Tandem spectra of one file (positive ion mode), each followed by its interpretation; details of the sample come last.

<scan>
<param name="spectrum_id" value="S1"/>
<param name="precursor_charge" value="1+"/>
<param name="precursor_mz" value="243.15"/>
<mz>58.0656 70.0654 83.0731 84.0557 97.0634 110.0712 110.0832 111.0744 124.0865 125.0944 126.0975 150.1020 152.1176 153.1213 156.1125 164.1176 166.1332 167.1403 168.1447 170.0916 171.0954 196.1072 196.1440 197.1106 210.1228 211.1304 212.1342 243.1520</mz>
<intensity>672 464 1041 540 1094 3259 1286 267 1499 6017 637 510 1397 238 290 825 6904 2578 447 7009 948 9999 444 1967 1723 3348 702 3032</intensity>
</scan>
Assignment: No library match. Formula: undetermined. Low-mass fragments fit 58.0656 C3H8N+. It comes off at 3.1 min.

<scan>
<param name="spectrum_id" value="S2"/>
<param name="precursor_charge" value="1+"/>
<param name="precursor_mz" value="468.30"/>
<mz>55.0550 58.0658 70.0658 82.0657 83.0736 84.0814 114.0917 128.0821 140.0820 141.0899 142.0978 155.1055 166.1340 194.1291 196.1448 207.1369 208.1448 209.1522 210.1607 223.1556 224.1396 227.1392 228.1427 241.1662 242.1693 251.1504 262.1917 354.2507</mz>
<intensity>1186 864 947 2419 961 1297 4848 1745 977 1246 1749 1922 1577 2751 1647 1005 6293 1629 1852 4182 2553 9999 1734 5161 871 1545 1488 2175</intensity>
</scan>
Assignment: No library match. Formula: undetermined. Low-mass fragments fit 166.1340 C9H16N3+, 142.0978 C6H12N3O+, 140.0820 C6H10N3O+, 128.0821 C5H10N3O+, 114.0917 C6H12NO+, 84.0814 C5H10N+, 82.0657 C5H8N+, 70.0658 C4H8N+, 58.0658 C3H8N+, 55.0550 C4H7+. It comes off at 3.1 min.

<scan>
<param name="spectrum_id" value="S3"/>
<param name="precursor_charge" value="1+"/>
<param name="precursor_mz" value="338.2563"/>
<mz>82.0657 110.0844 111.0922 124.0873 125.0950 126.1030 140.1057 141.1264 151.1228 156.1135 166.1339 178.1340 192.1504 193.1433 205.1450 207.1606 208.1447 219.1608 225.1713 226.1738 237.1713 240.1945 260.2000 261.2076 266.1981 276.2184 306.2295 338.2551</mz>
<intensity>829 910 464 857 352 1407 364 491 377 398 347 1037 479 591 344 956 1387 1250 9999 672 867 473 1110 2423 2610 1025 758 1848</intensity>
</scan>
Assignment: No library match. Formula: undetermined. Low-mass fragments fit 124.0873 C6H10N3+, 82.0657 C5H8N+. It comes off at 3.0 min.

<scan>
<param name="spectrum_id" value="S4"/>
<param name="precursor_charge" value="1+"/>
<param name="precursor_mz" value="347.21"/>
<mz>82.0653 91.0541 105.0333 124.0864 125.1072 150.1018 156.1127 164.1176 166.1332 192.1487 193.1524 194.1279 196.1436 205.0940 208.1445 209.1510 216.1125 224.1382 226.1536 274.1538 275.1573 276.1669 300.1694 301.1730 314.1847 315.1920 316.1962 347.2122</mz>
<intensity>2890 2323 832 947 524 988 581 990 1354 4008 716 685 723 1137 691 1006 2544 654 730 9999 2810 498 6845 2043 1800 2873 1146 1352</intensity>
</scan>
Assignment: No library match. Formula: undetermined. Low-mass fragments fit 156.1127 C7H14N3O+, 125.1072 C7H13N2+, 124.0864 C6H10N3+, 91.0541 C7H7+, 82.0653 C5H8N+. It comes off at 3.1 min.

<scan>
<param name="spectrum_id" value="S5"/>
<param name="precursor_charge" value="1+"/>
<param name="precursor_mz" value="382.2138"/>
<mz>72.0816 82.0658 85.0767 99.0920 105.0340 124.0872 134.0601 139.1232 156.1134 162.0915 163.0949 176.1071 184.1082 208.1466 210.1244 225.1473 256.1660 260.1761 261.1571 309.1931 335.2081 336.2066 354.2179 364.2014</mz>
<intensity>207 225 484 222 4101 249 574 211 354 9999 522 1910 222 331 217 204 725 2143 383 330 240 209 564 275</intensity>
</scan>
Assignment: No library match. Formula: undetermined. It comes off at 3.0 min.

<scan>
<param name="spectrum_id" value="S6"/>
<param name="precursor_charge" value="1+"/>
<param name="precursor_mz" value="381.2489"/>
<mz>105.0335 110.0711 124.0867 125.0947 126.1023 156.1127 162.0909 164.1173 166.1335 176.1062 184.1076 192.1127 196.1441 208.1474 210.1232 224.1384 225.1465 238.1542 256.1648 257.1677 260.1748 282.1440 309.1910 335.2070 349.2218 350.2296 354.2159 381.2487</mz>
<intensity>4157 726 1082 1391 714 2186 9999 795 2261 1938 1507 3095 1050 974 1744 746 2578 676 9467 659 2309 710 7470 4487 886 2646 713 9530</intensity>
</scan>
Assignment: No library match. Formula: undetermined. Low-mass fragments fit 166.1335 C9H16N3+, 156.1127 C7H14N3O+, 126.1023 C6H12N3+, 124.0867 C6H10N3+, 110.0711 C5H8N3+. It comes off at 3.1 min.

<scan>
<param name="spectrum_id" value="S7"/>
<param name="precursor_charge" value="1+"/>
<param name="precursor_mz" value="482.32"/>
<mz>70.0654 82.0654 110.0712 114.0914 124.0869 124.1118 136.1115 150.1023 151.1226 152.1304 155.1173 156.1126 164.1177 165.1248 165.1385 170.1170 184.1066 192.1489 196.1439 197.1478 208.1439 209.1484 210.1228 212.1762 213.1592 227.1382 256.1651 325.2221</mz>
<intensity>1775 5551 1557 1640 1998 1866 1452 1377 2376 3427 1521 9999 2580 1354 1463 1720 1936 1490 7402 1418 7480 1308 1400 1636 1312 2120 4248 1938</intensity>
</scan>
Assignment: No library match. Formula: undetermined. Low-mass fragments fit 165.1385 C10H17N2+, 164.1177 C9H14N3+, 156.1126 C7H14N3O+, 151.1226 C9H15N2+, 150.1023 C8H12N3+, 136.1115 C9H14N+, 124.1118 C8H14N+, 124.0869 C6H10N3+, 114.0914 C6H12NO+, 110.0712 C5H8N3+, 82.0654 C5H8N+, 70.0654 C4H8N+. It comes off at 3.1 min.

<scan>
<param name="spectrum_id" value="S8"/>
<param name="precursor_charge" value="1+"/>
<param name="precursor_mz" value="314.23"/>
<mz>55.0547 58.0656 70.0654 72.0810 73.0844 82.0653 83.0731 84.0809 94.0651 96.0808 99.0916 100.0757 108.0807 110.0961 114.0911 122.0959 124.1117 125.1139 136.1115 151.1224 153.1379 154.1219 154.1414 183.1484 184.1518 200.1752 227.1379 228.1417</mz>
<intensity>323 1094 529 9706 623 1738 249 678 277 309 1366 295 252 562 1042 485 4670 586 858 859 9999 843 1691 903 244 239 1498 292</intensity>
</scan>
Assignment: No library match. Formula: undetermined. Low-mass fragments fit 151.1224 C9H15N2+, 110.0961 C7H12N+, 99.0916 C5H11N2+, 84.0809 C5H10N+, 82.0653 C5H8N+, 72.0810 C4H10N+, 70.0654 C4H8N+, 58.0656 C3H8N+. It comes off at 3.1 min.

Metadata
Species: Euphorbiaceae
MS platform: Q-Exactive Plus
Preparation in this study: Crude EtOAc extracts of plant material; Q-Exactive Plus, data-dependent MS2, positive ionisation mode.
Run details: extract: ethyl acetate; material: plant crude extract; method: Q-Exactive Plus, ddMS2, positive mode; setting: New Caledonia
Project: New Caledonian Euphorbiaceae part1
